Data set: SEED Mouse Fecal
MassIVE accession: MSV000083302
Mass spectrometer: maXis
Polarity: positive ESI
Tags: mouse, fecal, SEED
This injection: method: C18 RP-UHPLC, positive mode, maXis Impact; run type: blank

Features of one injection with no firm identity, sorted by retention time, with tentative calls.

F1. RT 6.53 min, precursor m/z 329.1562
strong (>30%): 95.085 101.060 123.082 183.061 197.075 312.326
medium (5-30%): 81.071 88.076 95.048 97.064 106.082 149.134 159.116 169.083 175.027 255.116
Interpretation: Best ion formula, uncertain: C14H26NaO7+. This spectrum alone may not be enough to confirm it.
Annotated peaks: m/z 169.083 C7H14NaO3+; m/z 159.116 C12H15+; m/z 101.060 C5H9O2+; m/z 95.085 C7H11+; m/z 81.071 C6H9+

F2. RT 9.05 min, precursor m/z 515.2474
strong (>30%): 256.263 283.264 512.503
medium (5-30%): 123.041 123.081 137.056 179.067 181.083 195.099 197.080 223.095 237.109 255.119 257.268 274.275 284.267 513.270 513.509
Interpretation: Best ion formula, uncertain: C21H35N6O9+. This spectrum alone may not be enough to confirm it.

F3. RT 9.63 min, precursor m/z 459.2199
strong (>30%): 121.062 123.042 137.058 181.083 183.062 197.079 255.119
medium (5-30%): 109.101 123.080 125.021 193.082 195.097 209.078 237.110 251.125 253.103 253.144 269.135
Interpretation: Formula candidates: C20H36NaO10+ (score 0.14, explains 100%). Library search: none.
